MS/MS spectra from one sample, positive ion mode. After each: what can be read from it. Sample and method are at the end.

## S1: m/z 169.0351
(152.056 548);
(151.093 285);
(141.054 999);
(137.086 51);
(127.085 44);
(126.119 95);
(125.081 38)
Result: Best ion formula, uncertain: C5H5N4O3+. This scan alone may not settle the call. Much of the strong signal is not assigned to this ion. tR 186 s.

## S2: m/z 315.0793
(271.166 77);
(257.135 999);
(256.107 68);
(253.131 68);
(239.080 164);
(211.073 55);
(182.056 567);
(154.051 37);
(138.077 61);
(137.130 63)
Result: Best ion formula, uncertain: C10H16N2NaO8+. This scan alone may not settle the call. Much of the strong signal is not assigned to this ion. tR 186 s.

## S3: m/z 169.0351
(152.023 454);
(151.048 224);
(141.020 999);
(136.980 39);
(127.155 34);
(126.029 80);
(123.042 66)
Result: Best ion formula, uncertain: C5H5N4O3+. This scan alone may not settle the call. Much of the strong signal is not assigned to this ion. tR 187 s.

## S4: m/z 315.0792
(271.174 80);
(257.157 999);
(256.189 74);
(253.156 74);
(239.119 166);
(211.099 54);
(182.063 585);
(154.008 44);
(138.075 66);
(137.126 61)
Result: Best ion formula, uncertain: C10H16N2NaO8+. This scan alone may not settle the call. Much of the strong signal is not assigned to this ion. tR 187 s.

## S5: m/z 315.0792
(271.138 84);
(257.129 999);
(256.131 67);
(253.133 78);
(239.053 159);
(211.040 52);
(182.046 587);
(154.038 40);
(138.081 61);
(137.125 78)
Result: Best ion formula, uncertain: C10H16N2NaO8+. This scan alone may not settle the call. Much of the strong signal is not assigned to this ion. tR 188 s.

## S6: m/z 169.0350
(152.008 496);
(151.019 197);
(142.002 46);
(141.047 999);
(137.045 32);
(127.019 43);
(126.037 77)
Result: Best ion formula, uncertain: C5H5N4O3+. This scan alone may not settle the call. Much of the strong signal is not assigned to this ion. tR 188 s.

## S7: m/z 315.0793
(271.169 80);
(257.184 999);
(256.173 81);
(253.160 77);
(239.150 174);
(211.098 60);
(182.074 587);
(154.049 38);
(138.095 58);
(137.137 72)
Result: Best ion formula, uncertain: C10H16N2NaO8+. This scan alone may not settle the call. Much of the strong signal is not assigned to this ion. tR 189 s.

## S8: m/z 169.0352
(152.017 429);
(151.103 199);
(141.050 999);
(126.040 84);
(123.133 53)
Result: Composition C5H5N4O3+; not identified further. This scan alone may not settle the call. Much of the strong signal is not assigned to this ion. tR 189 s.

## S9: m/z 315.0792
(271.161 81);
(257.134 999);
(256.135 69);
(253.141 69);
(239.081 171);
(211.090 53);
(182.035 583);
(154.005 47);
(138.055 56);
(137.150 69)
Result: Best ion formula, uncertain: C10H16N2NaO8+. This scan alone may not settle the call. Much of the strong signal is not assigned to this ion. tR 190 s.

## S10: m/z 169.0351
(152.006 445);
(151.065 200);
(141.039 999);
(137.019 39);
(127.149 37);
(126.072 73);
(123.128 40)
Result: Best ion formula, uncertain: C5H5N4O3+. This scan alone may not settle the call. tR 190 s.

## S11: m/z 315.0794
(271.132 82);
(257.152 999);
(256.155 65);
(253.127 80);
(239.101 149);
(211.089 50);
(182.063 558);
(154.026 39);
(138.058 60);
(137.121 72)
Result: Best ion formula, uncertain: C10H16N2NaO8+. This scan alone may not settle the call. Much of the strong signal is not assigned to this ion. tR 191 s.

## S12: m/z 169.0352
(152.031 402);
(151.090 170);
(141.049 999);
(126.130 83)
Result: Best ion formula, uncertain: C5H5N4O3+. This scan alone may not settle the call. Much of the strong signal is not assigned to this ion. tR 191 s.

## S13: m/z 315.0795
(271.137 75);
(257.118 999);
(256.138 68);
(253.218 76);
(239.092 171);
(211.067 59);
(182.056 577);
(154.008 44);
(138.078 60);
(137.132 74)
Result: Best ion formula, uncertain: C10H16N2NaO8+. This scan alone may not settle the call. Much of the strong signal is not assigned to this ion. tR 192 s.

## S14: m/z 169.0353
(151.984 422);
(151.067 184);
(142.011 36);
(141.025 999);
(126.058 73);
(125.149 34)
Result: Best ion formula, uncertain: C5H5N4O3+. This scan alone may not settle the call. Much of the strong signal is not assigned to this ion. tR 192 s.

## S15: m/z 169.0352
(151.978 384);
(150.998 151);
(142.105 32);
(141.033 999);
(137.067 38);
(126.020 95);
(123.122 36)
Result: Best ion formula, uncertain: C5H5N4O3+. This scan alone may not settle the call. Much of the strong signal is not assigned to this ion. tR 193 s.

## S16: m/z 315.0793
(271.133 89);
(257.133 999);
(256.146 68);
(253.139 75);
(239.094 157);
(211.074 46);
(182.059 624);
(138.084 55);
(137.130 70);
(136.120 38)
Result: Composition C10H16N2NaO8+; not identified further. This scan alone may not settle the call. Much of the strong signal is not assigned to this ion. tR 193 s.

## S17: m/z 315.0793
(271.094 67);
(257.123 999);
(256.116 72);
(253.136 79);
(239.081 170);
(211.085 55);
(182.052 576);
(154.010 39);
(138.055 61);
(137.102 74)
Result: Best ion formula, uncertain: C10H16N2NaO8+. This scan alone may not settle the call. Much of the strong signal is not assigned to this ion. tR 194 s.

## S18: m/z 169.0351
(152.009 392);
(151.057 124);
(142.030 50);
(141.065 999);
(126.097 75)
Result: Best ion formula, uncertain: C5H5N4O3+. This scan alone may not settle the call. Much of the strong signal is not assigned to this ion. tR 195 s.

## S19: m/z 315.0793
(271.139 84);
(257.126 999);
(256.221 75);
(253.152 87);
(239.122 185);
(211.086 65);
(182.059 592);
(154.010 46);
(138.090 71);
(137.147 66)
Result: Best ion formula, uncertain: C10H16N2NaO8+. This scan alone may not settle the call. Much of the strong signal is not assigned to this ion. tR 195 s.

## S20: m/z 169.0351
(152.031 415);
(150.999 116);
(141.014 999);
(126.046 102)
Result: Best ion formula, uncertain: C5H5N4O3+. This scan alone may not settle the call. Much of the strong signal is not assigned to this ion. tR 196 s.

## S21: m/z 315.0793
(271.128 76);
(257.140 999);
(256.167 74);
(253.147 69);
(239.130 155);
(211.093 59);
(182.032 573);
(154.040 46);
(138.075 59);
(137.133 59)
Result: Best ion formula, uncertain: C10H16N2NaO8+. This scan alone may not settle the call. Much of the strong signal is not assigned to this ion. tR 196 s.

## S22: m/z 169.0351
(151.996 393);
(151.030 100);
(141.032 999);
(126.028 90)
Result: Best ion formula, uncertain: C5H5N4O3+. This scan alone may not settle the call. Much of the strong signal is not assigned to this ion. tR 197 s.

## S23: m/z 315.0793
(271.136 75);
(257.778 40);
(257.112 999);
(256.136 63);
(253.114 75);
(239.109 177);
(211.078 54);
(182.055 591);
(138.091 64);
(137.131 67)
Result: Best ion formula, uncertain: C10H16N2NaO8+. This scan alone may not settle the call. Much of the strong signal is not assigned to this ion. tR 197 s.

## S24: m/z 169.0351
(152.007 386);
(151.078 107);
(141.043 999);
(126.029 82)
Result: Best ion formula, uncertain: C5H5N4O3+. This scan alone may not settle the call. tR 198 s.

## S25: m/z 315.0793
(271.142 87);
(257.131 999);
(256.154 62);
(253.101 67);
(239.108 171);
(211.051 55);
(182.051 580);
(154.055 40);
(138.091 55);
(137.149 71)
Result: Composition C10H16N2NaO8+; not identified further. This scan alone may not settle the call. Much of the strong signal is not assigned to this ion. tR 198 s.

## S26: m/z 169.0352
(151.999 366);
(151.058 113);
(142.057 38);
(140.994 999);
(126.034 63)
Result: Best ion formula, uncertain: C5H5N4O3+. This scan alone may not settle the call. Much of the strong signal is not assigned to this ion. tR 199 s.

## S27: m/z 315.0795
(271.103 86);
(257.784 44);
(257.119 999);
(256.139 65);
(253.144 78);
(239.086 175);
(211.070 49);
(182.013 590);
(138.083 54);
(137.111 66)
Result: Best ion formula, uncertain: C10H16N2NaO8+. This scan alone may not settle the call. Much of the strong signal is not assigned to this ion. tR 199 s.

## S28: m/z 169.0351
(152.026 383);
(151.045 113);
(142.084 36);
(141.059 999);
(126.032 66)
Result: Composition C5H5N4O3+; not identified further. This scan alone may not settle the call. Much of the strong signal is not assigned to this ion. tR 200 s.

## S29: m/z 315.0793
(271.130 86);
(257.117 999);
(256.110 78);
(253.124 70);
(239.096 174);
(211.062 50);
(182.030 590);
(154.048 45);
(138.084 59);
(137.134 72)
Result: Composition C10H16N2NaO8+; not identified further. This scan alone may not settle the call. Much of the strong signal is not assigned to this ion. tR 200 s.

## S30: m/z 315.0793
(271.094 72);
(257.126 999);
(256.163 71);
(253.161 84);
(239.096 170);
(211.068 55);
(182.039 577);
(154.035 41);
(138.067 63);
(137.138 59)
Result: Best ion formula, uncertain: C10H16N2NaO8+. This scan alone may not settle the call. Much of the strong signal is not assigned to this ion. tR 201 s.

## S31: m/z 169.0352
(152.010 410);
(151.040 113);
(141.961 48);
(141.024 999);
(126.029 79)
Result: Composition C5H5N4O3+; not identified further. This scan alone may not settle the call. Much of the strong signal is not assigned to this ion. tR 202 s.

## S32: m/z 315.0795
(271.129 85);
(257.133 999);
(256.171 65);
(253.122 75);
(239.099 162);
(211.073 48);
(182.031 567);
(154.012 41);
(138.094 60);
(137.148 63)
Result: Best ion formula, uncertain: C10H16N2NaO8+. This scan alone may not settle the call. Much of the strong signal is not assigned to this ion. tR 202 s.

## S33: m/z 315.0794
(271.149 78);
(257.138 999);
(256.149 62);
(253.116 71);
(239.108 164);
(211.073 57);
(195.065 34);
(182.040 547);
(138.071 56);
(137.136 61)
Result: Best ion formula, uncertain: C10H16N2NaO8+. This scan alone may not settle the call. Much of the strong signal is not assigned to this ion. tR 203 s.

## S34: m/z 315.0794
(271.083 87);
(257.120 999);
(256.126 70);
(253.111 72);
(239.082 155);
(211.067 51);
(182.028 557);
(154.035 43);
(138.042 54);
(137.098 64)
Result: Best ion formula, uncertain: C10H16N2NaO8+. This scan alone may not settle the call. Much of the strong signal is not assigned to this ion. tR 204 s.

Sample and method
Source: Homo sapiens
Mass spectrometer: LTQ Orbitrap Velos (Thermo Scientific)
Run details: material: maternal plasma
Study: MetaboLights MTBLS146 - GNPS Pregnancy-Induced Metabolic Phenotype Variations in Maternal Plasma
